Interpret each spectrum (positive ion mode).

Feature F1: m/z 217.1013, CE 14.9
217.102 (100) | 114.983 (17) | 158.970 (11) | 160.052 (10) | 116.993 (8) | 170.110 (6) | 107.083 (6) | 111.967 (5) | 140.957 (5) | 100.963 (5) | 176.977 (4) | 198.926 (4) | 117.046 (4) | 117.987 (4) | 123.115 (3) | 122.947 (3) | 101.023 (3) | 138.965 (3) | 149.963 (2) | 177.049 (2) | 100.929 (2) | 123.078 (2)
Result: Unassigned. RT = 203 s

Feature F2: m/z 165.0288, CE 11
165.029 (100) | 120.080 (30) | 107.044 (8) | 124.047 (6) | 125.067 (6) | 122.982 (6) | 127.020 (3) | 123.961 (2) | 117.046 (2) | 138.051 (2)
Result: Mass differences fit C3H6 to 122.982. RT = 195 s

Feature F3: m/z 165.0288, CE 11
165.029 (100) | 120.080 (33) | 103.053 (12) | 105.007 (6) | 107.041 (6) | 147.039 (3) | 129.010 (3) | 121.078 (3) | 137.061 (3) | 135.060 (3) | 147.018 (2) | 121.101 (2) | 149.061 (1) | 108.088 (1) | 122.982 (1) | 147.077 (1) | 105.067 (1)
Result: Mass differences fit C2H4O2 to 105.007. RT = 176 s

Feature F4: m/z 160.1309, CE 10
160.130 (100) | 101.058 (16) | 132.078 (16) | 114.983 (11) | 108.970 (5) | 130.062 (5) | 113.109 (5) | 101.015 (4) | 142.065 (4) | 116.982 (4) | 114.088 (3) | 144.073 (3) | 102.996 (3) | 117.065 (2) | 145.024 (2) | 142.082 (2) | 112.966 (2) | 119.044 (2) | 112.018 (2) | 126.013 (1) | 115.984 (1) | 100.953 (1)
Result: Mass differences fit C2H6O to 114.088, C3H9N to 101.058. RT = 179 s

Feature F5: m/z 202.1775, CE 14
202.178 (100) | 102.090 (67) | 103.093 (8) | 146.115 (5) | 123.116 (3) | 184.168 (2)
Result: Likely 4-Hydroxy-1-(2-hydroxyethyl)-2,2,6,6-tetramethylpiperidine, CC1(C)CC(O)CC(C)(C)N1CCO (C11H23NO2, [M+H]+). Class: Piperidines. RT = 212 s.
Ranked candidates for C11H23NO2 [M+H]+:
4-Hydroxy-1-(2-hydroxyethyl)-2,2,6,6-tetramethylpiperidine, CC1(C)CC(O)CC(C)(C)N1CCO 71%
1-(2-hydroxyethyl)-2,2,5,6-tetramethylpiperidin-4-ol, CC1C(O)CC(C)(C)N(CCO)C1C 3%
not listed 26%

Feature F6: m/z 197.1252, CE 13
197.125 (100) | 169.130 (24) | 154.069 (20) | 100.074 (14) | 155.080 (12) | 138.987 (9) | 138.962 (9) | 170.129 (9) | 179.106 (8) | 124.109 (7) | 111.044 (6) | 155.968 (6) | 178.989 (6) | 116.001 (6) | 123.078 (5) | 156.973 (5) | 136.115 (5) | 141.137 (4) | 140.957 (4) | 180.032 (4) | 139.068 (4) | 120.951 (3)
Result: Mass differences fit CO to 169.130. Small ions: 141.137 C8H17N2+. RT = 184 s

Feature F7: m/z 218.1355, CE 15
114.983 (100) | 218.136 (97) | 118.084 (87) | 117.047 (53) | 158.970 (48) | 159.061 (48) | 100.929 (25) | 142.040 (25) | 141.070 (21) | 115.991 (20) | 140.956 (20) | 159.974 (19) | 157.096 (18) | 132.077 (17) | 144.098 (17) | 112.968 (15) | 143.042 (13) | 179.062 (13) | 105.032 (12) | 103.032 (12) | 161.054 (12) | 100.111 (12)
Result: Mass differences fit C3H9N to 159.061. RT = 210 s

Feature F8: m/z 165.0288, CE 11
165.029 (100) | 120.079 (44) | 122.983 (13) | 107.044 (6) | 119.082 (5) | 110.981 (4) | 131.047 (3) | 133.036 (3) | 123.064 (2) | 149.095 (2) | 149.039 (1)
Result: Mass differences fit C3H6 to 122.983. Tentative composition C5H10O4P+. A better scan would help confirm this. RT = 185 s

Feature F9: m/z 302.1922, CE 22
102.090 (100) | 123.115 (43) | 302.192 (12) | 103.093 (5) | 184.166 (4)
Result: Likely formula C15H27NO5 ([M+H]+, ion C15H28NO5+). A better scan would help confirm this. RT = 203 s.
Ranked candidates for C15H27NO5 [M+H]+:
CC1(C)CC(OC(=O)CCC(=O)O)CC(C)(C)N1CCO 39%
CCON1C(C)(C)CC(OC(=O)CCC(=O)O)CC1(C)C 8%
CC(O)N1C(C)(C)CC(OC(=O)CCC(=O)O)CC1(C)C 4%
not listed 49%

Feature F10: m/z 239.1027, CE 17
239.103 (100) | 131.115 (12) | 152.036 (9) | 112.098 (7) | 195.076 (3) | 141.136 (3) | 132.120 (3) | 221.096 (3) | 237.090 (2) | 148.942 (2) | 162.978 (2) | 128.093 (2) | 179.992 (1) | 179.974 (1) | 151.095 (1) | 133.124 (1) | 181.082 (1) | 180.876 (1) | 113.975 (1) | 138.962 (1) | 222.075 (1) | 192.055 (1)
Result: Ion formula C8H19N2O4S+; adduct and structure open. A better scan would help confirm this. RT = 191 s

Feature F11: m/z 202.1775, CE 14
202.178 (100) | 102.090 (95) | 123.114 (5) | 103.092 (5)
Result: Likely 4-Hydroxy-1-(2-hydroxyethyl)-2,2,6,6-tetramethylpiperidine, CC1(C)CC(O)CC(C)(C)N1CCO (C11H23NO2, [M+H]+). RT = 181 s.
Ranked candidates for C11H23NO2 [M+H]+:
4-Hydroxy-1-(2-hydroxyethyl)-2,2,6,6-tetramethylpiperidine, CC1(C)CC(O)CC(C)(C)N1CCO 71%
1-(2-hydroxyethyl)-2,2,5,6-tetramethylpiperidin-4-ol, CC1C(O)CC(C)(C)N(CCO)C1C 3%
not listed 26%

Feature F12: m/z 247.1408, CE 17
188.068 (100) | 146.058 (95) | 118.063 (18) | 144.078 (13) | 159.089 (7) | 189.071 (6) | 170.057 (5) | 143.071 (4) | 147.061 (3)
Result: Mass differences fit C3H9N to 188.068. Ion formula C14H19N2O2+; adduct and structure open. A better scan would help confirm this. Some main peaks are unassigned, so the spectrum may be mixed. RT = 199 s

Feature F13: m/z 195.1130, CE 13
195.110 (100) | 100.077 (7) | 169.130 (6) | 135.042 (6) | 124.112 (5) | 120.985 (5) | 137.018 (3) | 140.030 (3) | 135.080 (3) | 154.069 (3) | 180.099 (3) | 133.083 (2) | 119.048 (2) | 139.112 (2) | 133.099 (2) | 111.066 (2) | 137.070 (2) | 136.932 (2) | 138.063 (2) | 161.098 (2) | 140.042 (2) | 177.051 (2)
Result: Small ions: 135.080 C9H11O+. RT = 192 s

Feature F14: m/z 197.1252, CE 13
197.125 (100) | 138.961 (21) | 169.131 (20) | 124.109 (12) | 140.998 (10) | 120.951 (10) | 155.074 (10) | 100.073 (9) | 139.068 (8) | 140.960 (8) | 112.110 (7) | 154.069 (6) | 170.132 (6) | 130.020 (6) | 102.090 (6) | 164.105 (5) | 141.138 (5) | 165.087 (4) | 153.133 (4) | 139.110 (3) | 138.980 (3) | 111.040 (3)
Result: Mass differences fit CO to 169.131. Small ions: 141.138 C8H17N2+, 112.110 C7H14N+. RT = 175 s

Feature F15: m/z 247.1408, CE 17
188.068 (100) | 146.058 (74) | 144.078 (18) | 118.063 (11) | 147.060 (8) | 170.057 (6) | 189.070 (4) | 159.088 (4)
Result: Mass differences fit C3H9N to 188.068. Ion formula C14H19N2O2+; adduct and structure open. A better scan would help confirm this. Some main peaks are unassigned, so the spectrum may be mixed. RT = 188 s

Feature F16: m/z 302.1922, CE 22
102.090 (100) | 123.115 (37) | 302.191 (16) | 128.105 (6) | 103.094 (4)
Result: Likely formula C15H27NO5 ([M+H]+, ion C15H28NO5+). A better scan would help confirm this. RT = 172 s.
Ranked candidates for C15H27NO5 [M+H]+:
CC1(C)CC(OC(=O)CCC(=O)O)CC(C)(C)N1CCO 39%
CCON1C(C)(C)CC(OC(=O)CCC(=O)O)CC1(C)C 8%
CC(O)N1C(C)(C)CC(OC(=O)CCC(=O)O)CC1(C)C 4%
not listed 49%

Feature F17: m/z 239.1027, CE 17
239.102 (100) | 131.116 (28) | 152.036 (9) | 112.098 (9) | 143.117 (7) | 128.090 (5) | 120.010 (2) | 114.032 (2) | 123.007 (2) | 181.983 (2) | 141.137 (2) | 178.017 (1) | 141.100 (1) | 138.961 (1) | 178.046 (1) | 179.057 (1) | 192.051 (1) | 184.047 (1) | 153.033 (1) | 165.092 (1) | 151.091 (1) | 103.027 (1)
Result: Fragment formulas: 152.036 C4H10NO3S+, 131.116 C6H15N2O+. Tentatively 4-(2-Hydroxyethyl)-1-piperazineethanesulfonic acid, O=S(=O)(O)CCN1CCN(CCO)CC1 (C8H18N2O4S, [M+H]+). RT = 172 s.
Ranked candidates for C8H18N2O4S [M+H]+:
4-(2-Hydroxyethyl)-1-piperazineethanesulfonic acid, O=S(=O)(O)CCN1CCN(CCO)CC1 60%
not listed 40%

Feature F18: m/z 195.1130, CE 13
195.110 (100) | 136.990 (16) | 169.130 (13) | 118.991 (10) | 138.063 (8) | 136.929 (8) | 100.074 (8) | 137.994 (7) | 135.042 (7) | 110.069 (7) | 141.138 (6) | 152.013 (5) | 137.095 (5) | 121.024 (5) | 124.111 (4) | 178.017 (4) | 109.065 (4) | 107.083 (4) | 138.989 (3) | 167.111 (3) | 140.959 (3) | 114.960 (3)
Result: Small ions: 124.111 C8H14N+, 109.065 C7H9O+. RT = 182 s

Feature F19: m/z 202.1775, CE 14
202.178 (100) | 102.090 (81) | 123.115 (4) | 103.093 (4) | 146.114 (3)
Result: Likely 4-Hydroxy-1-(2-hydroxyethyl)-2,2,6,6-tetramethylpiperidine, CC1(C)CC(O)CC(C)(C)N1CCO (C11H23NO2, [M+H]+). RT = 202 s.
Ranked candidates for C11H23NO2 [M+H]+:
4-Hydroxy-1-(2-hydroxyethyl)-2,2,6,6-tetramethylpiperidine, CC1(C)CC(O)CC(C)(C)N1CCO 71%
1-(2-hydroxyethyl)-2,2,5,6-tetramethylpiperidin-4-ol, CC1C(O)CC(C)(C)N(CCO)C1C 3%
not listed 26%

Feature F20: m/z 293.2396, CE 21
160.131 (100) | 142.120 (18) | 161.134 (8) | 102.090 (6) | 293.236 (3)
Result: Tentatively Edetol, CC(O)CN(CCN(CC(C)O)CC(C)O)CC(C)O (C14H32N2O4, [M+H]+). RT = 168 s.
Ranked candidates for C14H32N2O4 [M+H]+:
Edetol, CC(O)CN(CCN(CC(C)O)CC(C)O)CC(C)O 53%
not listed 47%

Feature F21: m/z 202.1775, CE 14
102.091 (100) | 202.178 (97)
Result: Likely 4-Hydroxy-1-(2-hydroxyethyl)-2,2,6,6-tetramethylpiperidine, CC1(C)CC(O)CC(C)(C)N1CCO (C11H23NO2, [M+H]+). RT = 171 s.
Ranked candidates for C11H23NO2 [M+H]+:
4-Hydroxy-1-(2-hydroxyethyl)-2,2,6,6-tetramethylpiperidine, CC1(C)CC(O)CC(C)(C)N1CCO 71%
1-(2-hydroxyethyl)-2,2,5,6-tetramethylpiperidin-4-ol, CC1C(O)CC(C)(C)N(CCO)C1C 3%
not listed 26%

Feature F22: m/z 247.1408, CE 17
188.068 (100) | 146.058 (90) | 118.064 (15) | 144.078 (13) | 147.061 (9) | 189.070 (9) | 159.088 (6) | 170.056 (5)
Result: Mass differences fit C3H9N to 188.068. Ion formula C14H19N2O2+; adduct and structure open. A better scan would help confirm this. Some main peaks are unassigned, so the spectrum may be mixed. RT = 178 s

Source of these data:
Organism: Homo sapiens
Acquired on: Agilent 6550 QTOF
Material: follicular fluid
Method: RPLC positive mode
Sample: fertility status: Control; sample source: Follicular fluid
Title: Dysregulated Follicular Fluid Metabolism in Women with Unexplained Infertility
